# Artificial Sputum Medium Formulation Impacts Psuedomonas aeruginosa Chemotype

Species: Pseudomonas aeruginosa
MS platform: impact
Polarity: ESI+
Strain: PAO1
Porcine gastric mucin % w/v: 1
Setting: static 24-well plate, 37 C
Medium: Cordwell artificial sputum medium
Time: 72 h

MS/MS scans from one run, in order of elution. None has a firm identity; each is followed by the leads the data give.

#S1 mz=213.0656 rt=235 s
65.0391 : 7 = C5H5+,
72.0810 : 5,
90.9025 : 7,
114.9520 : 6,
118.0678 : 8,
130.0665 : 12,
131.9304 : 6,
131.9500 : 8,
132.9594 : 13,
142.0506 : 4,
142.9535 : 15,
152.0274 : 6,
155.9544 : 5,
157.0715 : 9,
158.0591 : 11 = C10H8NO+ (C2HNO lost),
158.9389 : 4,
159.0648 : 7,
168.0468 : 5,
170.0735 : 4,
185.0700 : 100 = C11H9N2O+ (CO lost),
186.0562 : 41,
187.0583 : 7,
197.0708 : 18,
213.0650 : 95 = C12H9N2O2+ precursor
Assignment: [M+H]+ of C12H8N2O2; best candidate, uncertain: 2-Amino-3H-phenoxazin-3-one, Nc1cc2nc3ccccc3oc-2cc1=O. A better scan would help confirm this.
Candidates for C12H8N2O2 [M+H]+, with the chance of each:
2-Amino-3H-phenoxazin-3-one, Nc1cc2nc3ccccc3oc-2cc1=O 0.60
6-aminophenoxazin-3-one, Nc1cccc2nc3ccc(=O)cc-3oc12 0.07
1,10-Phenanthroline-4,7-diol, O=c1cc[nH]c2c1ccc1c(=O)cc[nH]c12 0.04
other 0.29

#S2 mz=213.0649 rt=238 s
114.9469 : 8,
130.0643 : 10 = C9H8N+ (C3HNO2 lost),
142.9555 : 10,
144.0410 : 6,
157.0746 : 4 = C10H9N2+ (C2O2 lost),
158.0588 : 23 = C10H8NO+ (C2HNO lost),
169.0728 : 5,
185.0699 : 100 = C11H9N2O+ (CO lost),
186.0539 : 33 = C11H8NO2+ (HCN lost),
186.0723 : 16,
213.0642 : 65 = C12H9N2O2+ precursor
Assignment: [M+H]+ of C12H8N2O2; best candidate, uncertain: 2-Amino-3H-phenoxazin-3-one, Nc1cc2nc3ccccc3oc-2cc1=O. A better scan would help confirm this.
Candidates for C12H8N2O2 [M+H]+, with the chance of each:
2-Amino-3H-phenoxazin-3-one, Nc1cc2nc3ccccc3oc-2cc1=O 0.60
6-aminophenoxazin-3-one, Nc1cccc2nc3ccc(=O)cc-3oc12 0.07
1,10-Phenanthroline-4,7-diol, O=c1cc[nH]c2c1ccc1c(=O)cc[nH]c12 0.04
other 0.29

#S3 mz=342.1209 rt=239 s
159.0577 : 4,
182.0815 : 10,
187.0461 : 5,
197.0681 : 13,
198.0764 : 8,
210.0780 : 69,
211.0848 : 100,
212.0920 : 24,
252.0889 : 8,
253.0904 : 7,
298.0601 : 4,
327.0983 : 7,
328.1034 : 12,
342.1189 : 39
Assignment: Mass differences fit C5H8O4 to 210.0780. Formula candidates: C12H24NO8S+ (score 0.16, explains 85%).

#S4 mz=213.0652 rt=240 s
130.0645 : 7 = C9H8N+ (C3HNO2 lost),
131.9318 : 4,
142.9523 : 6,
144.0452 : 5 = C9H6NO+ (C3H3NO lost),
156.0672 : 5,
158.0602 : 14 = C10H8NO+ (C2HNO lost),
185.0709 : 100 = C11H9N2O+ (CO lost),
186.0551 : 23 = C11H8NO2+ (HCN lost),
186.0726 : 13,
213.0651 : 75 = C12H9N2O2+ precursor
Assignment: Likely 2-Amino-3H-phenoxazin-3-one, Nc1cc2nc3ccccc3oc-2cc1=O (C12H8N2O2, [M+H]+). Likely class: Benzoxazines.
Candidates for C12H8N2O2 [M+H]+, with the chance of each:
2-Amino-3H-phenoxazin-3-one, Nc1cc2nc3ccccc3oc-2cc1=O 0.87
other 0.13

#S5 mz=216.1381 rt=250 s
98.9746 : 8,
114.9479 : 13,
131.9508 : 5,
132.9593 : 7,
142.9538 : 24,
144.0769 : 5,
155.0080 : 4,
155.9726 : 5,
156.9576 : 5,
158.0576 : 6,
159.0674 : 100,
160.0745 : 10 = C10H10NO+ (C4H8 lost),
172.0744 : 11 = C11H10NO+ (C3H8 lost),
179.0635 : 4,
200.0580 : 30,
201.0646 : 12,
216.1380 : 63 = C14H18NO+ precursor
Assignment: [M+H]+ of C14H17NO; best candidate, uncertain: Pseudane V, CCCCCc1cc(=O)c2ccccc2[nH]1. Likely class: Quinolines and derivatives.
Candidates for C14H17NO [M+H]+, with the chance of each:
Pseudane V, CCCCCc1cc(=O)c2ccccc2[nH]1 0.57
2-isopentylquinoline-4-one, CC(C)CCc1cc(=O)c2ccccc2[nH]1 0.08
other 0.35

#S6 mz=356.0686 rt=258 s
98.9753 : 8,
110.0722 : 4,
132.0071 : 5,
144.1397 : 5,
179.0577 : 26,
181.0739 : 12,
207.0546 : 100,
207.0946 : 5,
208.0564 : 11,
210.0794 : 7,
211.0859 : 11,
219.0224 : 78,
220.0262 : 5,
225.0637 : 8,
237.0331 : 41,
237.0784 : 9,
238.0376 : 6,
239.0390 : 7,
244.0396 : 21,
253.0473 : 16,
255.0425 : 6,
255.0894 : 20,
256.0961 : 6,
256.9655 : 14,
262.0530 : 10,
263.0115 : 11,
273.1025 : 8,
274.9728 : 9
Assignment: Formula candidates: C17H14N3O4S+ (score 0.67, explains 89%). The first would be C17H13N3O4S as [M+H]+. If C17H14N3O4S+: fragments: 263.0115 C11H7N2O4S+, 262.0530 C13H12NO3S+, 256.0961 C15H14NO3+, 237.0331 C10H9N2O3S+, 225.0637 C13H9N2O2+, 219.0224 C10H7N2O2S+, 211.0859 C13H11N2O+, 207.0546 C13H7N2O+, 181.0739 C12H9N2+, 98.9753 H3O4S+.

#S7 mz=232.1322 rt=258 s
93.0569 : 4,
144.0439 : 12 = C9H6NO+ (C5H12O lost),
158.0601 : 19 = C10H8NO+ (C4H10O lost),
159.0672 : 100,
160.0710 : 12,
162.0547 : 19 = C9H8NO2+ (C5H10 lost),
163.0569 : 6,
172.0765 : 23 = C11H10NO+ (C3H8O lost),
173.0832 : 9,
175.0578 : 5,
176.0717 : 4,
186.0901 : 49 = C12H12NO+ (C2H6O lost),
187.0908 : 7,
232.1325 : 98 = C14H18NO2+ precursor
Assignment: [M+H]+ of C14H17NO2; best candidate, uncertain: 1-hydroxy-2-pentylquinolin-4-one, CCCCCc1cc(=O)c2ccccc2n1O. Likely class: Quinolines and derivatives.
Candidates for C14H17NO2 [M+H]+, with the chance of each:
1-hydroxy-2-pentylquinolin-4-one, CCCCCc1cc(=O)c2ccccc2n1O 0.58
other 0.42

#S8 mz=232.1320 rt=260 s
144.0455 : 15,
158.0596 : 19 = C10H8NO+ (C4H10O lost),
159.0679 : 100,
160.0705 : 10,
162.0551 : 32 = C9H8NO2+ (C5H10 lost),
163.0574 : 5,
172.0748 : 31 = C11H10NO+ (C3H8O lost),
173.0816 : 9,
175.0609 : 11,
184.0744 : 5 = C12H10NO+ (C2H8O lost),
186.0916 : 45 = C12H12NO+ (C2H6O lost),
232.1323 : 88 = C14H18NO2+ precursor
Assignment: [M+H]+ of C14H17NO2; best candidate, uncertain: 1-hydroxy-2-pentylquinolin-4-one, CCCCCc1cc(=O)c2ccccc2n1O. Likely class: Quinolines and derivatives.
Candidates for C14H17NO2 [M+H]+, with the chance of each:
1-hydroxy-2-pentylquinolin-4-one, CCCCCc1cc(=O)c2ccccc2n1O 0.58
other 0.42
